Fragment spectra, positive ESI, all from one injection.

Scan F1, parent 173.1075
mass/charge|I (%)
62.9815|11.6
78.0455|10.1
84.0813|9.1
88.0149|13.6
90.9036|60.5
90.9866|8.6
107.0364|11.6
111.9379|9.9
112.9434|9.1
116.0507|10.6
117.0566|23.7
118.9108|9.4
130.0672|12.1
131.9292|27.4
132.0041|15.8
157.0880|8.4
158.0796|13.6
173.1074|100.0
Ion formula probably C11H13N2+. A better scan would help confirm this. Some main peaks are unassigned, so the spectrum may be mixed. RT = 1652 s

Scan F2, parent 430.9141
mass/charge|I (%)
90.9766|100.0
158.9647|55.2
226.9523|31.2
Reads as salt cluster ion (C6H6O12Na7+). RT = 1644 s

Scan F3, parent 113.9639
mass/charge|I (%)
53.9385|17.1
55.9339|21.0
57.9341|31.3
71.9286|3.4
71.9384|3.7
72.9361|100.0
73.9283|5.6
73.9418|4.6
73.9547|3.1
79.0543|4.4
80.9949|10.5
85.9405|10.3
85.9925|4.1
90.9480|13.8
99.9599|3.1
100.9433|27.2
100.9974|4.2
Likely inorganic or metal-containing ion. RT = 1648 s

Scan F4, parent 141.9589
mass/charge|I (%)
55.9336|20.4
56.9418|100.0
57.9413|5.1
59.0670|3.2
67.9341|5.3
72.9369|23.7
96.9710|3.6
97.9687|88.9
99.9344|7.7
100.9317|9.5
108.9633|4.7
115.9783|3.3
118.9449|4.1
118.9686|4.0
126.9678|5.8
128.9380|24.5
Likely inorganic or metal-containing ion. RT = 1646 s

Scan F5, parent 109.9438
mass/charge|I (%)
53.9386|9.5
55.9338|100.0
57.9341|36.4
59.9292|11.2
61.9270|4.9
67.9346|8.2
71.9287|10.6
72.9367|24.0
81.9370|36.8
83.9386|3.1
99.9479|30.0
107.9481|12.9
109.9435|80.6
Likely inorganic or metal-containing ion. RT = 1649 s

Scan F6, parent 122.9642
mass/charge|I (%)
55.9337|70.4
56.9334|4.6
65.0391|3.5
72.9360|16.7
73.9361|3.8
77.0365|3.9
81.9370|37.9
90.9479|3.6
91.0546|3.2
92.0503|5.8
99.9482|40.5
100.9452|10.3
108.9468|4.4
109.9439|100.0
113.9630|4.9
Likely inorganic or metal-containing ion. RT = 1646 s

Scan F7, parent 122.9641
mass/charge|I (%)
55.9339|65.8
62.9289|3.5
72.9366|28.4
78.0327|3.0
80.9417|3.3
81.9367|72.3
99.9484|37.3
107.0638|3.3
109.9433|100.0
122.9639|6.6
Likely inorganic or metal-containing ion. RT = 1647 s

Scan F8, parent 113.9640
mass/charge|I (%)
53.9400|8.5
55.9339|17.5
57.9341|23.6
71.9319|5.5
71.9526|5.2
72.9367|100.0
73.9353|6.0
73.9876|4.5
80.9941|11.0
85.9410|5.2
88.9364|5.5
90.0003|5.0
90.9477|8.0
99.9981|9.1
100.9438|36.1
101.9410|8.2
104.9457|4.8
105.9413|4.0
Likely inorganic or metal-containing ion. RT = 1648 s

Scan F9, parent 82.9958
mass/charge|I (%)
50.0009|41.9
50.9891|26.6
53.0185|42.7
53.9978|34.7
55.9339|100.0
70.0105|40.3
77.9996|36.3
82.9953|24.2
Likely inorganic or metal-containing ion. A better scan would help confirm this. RT = 1645 s

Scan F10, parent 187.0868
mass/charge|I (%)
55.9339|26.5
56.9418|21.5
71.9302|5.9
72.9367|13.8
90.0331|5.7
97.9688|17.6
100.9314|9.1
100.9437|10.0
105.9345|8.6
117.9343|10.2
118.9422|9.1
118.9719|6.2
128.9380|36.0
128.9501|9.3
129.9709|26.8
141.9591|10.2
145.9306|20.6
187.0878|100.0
Fragments with one fitting formula: 90.0331 C6H4N+. Formula: undetermined. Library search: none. RT = 1650 s

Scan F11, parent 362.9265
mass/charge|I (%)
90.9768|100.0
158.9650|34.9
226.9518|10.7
Reads as salt cluster ion (C5H5O10Na6+). RT = 1644 s

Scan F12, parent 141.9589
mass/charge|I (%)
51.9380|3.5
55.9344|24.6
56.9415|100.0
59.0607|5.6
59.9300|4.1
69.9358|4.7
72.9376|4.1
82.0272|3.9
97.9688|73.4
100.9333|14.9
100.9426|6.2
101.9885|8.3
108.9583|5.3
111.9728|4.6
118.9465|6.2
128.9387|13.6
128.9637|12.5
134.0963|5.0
Likely inorganic or metal-containing ion. RT = 1645 s

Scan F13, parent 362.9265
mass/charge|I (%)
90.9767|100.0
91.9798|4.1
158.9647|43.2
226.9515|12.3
Reads as salt cluster ion (C5H5O10Na6+). RT = 1644 s

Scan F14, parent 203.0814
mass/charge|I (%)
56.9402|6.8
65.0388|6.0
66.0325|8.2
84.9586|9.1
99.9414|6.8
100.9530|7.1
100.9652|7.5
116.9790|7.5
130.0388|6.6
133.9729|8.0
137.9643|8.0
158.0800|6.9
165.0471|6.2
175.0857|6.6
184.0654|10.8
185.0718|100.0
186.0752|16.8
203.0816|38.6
Ion C11H11N2O2+, likely [M+H]+ of C11H10N2O2; structure open. RT = 1652 s.
Ranked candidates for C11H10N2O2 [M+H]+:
  Vasicinone, O=c1c2ccccc2nc2n1CCC2O: 0.25
  2-[[hydroxy(methyl)amino]methylidene]-8-quinolinone, CN(O)C=c1ccc2c(n1)C(=O)C=CC=2: 0.04
  other: 0.71
Peak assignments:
  65.0388 C5H5+
  185.0718 C11H9N2O+ (loss of H2O)
  203.0816 precursor

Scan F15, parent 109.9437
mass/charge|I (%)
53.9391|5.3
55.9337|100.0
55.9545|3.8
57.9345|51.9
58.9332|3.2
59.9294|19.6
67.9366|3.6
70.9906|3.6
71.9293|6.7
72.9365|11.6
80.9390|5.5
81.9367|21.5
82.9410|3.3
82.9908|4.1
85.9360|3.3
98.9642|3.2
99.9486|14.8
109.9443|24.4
Likely inorganic or metal-containing ion. RT = 1648 s

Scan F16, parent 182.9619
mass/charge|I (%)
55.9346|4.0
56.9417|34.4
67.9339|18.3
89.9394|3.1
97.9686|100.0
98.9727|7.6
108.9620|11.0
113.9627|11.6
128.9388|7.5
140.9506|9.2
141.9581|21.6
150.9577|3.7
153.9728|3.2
Likely inorganic or metal-containing ion. RT = 1652 s

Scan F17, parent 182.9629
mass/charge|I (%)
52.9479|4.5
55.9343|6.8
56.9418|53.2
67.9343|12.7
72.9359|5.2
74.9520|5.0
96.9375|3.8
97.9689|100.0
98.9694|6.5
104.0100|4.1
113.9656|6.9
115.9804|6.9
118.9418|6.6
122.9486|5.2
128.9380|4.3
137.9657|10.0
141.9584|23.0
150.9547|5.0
Likely inorganic or metal-containing ion. RT = 1654 s

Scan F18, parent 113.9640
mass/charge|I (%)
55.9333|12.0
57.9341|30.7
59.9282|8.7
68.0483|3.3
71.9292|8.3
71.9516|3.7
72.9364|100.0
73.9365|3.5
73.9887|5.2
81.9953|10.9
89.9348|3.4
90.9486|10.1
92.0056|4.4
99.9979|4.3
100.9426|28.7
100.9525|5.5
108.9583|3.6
Likely inorganic or metal-containing ion. RT = 1647 s

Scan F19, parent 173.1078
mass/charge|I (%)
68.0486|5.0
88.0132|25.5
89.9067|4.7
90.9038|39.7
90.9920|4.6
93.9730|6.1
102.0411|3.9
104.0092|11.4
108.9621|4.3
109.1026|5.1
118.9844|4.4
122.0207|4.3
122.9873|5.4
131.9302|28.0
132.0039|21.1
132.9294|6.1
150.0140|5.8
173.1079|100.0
Ion formula probably C11H13N2+. A better scan would help confirm this. Some main peaks are unassigned, so the spectrum may be mixed. RT = 1651 s

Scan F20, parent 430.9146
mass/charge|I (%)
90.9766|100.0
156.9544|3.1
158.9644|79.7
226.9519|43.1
Reads as salt cluster ion (C6H6O12Na7+). RT = 1644 s

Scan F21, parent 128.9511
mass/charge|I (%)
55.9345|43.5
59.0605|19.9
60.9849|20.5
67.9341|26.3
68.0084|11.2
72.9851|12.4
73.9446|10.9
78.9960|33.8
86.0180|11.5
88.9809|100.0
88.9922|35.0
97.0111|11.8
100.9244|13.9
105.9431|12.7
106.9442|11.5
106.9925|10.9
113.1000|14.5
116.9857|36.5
Likely inorganic or metal-containing ion. RT = 1653 s

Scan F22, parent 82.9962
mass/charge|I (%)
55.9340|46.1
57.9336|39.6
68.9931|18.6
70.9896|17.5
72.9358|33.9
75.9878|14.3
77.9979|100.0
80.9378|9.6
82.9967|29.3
Likely inorganic or metal-containing ion. A better scan would help confirm this. RT = 1646 s

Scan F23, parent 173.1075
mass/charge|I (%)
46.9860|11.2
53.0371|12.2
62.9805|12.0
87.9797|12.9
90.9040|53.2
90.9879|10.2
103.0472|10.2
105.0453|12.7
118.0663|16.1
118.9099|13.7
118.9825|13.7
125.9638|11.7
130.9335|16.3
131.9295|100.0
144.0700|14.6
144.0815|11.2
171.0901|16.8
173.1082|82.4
Ion formula probably C11H13N2+. A better scan would help confirm this. Some main peaks are unassigned, so the spectrum may be mixed. RT = 1651 s

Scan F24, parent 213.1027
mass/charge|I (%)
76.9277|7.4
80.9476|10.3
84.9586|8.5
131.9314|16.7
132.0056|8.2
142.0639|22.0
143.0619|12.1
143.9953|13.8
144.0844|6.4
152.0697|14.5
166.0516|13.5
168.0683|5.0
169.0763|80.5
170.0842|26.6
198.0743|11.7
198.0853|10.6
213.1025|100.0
Ion C13H13N2O+, likely [M+H]+ of C13H12N2O; structure open. RT = 1652 s

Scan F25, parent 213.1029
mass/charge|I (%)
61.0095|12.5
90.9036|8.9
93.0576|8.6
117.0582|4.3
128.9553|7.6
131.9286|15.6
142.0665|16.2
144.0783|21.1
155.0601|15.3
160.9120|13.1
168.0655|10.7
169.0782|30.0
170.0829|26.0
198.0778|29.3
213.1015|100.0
Ion formula C13H13N2O+; adduct and structure open. A better scan would help confirm this. RT = 1653 s

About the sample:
Organism: Pseudomonas aeruginosa
Acquired on: timsTOF Pro
Study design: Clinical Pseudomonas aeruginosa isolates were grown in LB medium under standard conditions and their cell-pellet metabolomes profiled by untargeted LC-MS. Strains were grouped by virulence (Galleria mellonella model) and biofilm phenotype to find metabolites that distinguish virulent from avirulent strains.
Material: bacterial cell pellet
Extract: methanol
Method: reversed-phase C18 LC-MS, ESI positive, timsTOF Pro
Strain: isolate F1959
Time: grown to OD600 about 2
Medium: LB medium
Data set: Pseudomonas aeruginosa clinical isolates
